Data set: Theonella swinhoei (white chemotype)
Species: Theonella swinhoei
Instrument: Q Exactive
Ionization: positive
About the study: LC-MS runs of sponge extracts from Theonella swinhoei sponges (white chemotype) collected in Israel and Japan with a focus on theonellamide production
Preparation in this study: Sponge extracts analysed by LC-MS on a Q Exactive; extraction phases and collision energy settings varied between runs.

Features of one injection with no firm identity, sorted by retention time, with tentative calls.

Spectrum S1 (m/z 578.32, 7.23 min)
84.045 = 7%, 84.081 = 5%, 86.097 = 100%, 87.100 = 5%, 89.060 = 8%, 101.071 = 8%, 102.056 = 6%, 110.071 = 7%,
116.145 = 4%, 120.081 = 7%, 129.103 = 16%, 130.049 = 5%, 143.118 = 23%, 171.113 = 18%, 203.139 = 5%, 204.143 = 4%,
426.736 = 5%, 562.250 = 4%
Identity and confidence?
Fragments with one fitting formula: 129.103 C6H13N2O+, 120.081 C8H10N+, 110.071 C5H8N3+, 102.056 C4H8NO2+, 101.071 C4H9N2O+, 89.060 C4H9O2+, 86.097 C5H12N+, 84.081 C5H10N+, 84.045 C4H6NO+. Often a marker: 86.097 (leucine or isoleucine immonium); isomers are possible.

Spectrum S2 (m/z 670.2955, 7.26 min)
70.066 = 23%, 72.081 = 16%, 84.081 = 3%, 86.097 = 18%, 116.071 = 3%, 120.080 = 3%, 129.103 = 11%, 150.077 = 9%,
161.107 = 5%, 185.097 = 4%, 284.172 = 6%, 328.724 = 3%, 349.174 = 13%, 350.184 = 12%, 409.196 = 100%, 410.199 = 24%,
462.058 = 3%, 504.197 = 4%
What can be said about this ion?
Fragments with one fitting formula: 161.107 C10H13N2+, 129.103 C6H13N2O+, 86.097 C5H12N+, 72.081 C4H10N+, 70.066 C4H8N+. Often a marker: 86.097 (leucine or isoleucine immonium), 70.066 (proline immonium); isomers are possible.

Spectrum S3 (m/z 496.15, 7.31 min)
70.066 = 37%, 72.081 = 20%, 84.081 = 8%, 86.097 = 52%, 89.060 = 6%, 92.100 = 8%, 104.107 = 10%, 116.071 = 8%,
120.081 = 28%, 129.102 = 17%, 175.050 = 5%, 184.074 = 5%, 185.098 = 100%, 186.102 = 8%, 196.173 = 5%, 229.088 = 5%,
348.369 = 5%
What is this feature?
Fragments with one fitting formula: 129.102 C6H13N2O+, 120.081 C8H10N+, 116.071 C5H10NO2+, 104.107 C5H14NO+, 89.060 C4H9O2+, 86.097 C5H12N+, 84.081 C5H10N+, 72.081 C4H10N+, 70.066 C4H8N+. Often a marker: 120.081 (phenylalanine immonium), 70.066 (proline immonium); isomers are possible.

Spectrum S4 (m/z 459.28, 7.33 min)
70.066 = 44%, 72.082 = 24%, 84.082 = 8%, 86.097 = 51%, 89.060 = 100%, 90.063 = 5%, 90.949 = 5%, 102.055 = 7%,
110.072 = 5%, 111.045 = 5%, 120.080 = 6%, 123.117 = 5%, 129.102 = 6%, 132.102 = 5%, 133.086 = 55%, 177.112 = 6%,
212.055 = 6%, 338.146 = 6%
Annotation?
Fragments with one fitting formula: 129.102 C6H13N2O+, 111.045 C6H7O2+, 110.072 C5H8N3+, 102.055 C4H8NO2+, 89.060 C4H9O2+, 86.097 C5H12N+, 84.082 C5H10N+, 72.082 C4H10N+, 70.066 C4H8N+. Often a marker: 89.060 (polyethylene glycol unit), 86.097 (leucine or isoleucine immonium), 70.066 (proline immonium); isomers are possible.

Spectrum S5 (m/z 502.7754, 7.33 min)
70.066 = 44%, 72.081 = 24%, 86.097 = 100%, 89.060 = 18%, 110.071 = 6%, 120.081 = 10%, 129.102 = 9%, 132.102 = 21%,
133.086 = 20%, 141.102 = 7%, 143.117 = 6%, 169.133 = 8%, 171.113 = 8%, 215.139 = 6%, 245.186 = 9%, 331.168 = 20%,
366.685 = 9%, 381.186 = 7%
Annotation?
Fragments with one fitting formula: 120.081 C8H10N+, 110.071 C5H8N3+, 89.060 C4H9O2+, 86.097 C5H12N+, 72.081 C4H10N+, 70.066 C4H8N+. Often a marker: 89.060 (polyethylene glycol unit), 86.097 (leucine or isoleucine immonium), 70.066 (proline immonium); isomers are possible.

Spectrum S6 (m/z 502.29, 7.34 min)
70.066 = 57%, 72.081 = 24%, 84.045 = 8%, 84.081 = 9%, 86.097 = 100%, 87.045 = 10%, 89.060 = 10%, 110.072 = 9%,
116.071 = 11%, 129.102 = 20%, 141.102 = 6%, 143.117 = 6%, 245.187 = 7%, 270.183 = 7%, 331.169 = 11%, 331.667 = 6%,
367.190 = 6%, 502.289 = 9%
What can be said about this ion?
Fragments with one fitting formula: 141.102 C7H13N2O+, 129.102 C6H13N2O+, 116.071 C5H10NO2+, 110.072 C5H8N3+, 89.060 C4H9O2+, 87.045 C4H7O2+, 86.097 C5H12N+, 84.081 C5H10N+, 84.045 C4H6NO+, 72.081 C4H10N+, 70.066 C4H8N+. Often a marker: 86.097 (leucine or isoleucine immonium), 70.066 (proline immonium); isomers are possible.

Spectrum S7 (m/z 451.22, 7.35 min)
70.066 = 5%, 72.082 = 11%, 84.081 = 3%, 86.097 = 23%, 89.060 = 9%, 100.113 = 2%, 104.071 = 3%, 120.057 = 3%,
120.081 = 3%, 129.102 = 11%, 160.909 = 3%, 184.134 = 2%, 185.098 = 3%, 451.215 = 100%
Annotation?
Fragments with one fitting formula: 120.081 C8H10N+, 104.071 C4H10NO2+, 100.113 C6H14N+, 89.060 C4H9O2+, 86.097 C5H12N+, 84.081 C5H10N+, 72.082 C4H10N+, 70.066 C4H8N+. Often a marker: 89.060 (polyethylene glycol unit), 86.097 (leucine or isoleucine immonium), 70.066 (proline immonium); isomers are possible.

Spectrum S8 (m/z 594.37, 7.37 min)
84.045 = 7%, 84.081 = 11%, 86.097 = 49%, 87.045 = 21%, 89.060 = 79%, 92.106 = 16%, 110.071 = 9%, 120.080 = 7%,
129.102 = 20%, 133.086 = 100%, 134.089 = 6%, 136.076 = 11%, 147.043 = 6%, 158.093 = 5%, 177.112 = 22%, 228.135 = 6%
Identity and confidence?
Fragments with one fitting formula: 158.093 C6H12N3O2+, 133.086 C6H13O3+, 110.071 C5H8N3+, 89.060 C4H9O2+, 87.045 C4H7O2+, 86.097 C5H12N+, 84.081 C5H10N+, 84.045 C4H6NO+. Often a marker: 133.086 (polyethylene glycol unit), 89.060 (polyethylene glycol unit), 86.097 (leucine or isoleucine immonium); isomers are possible.
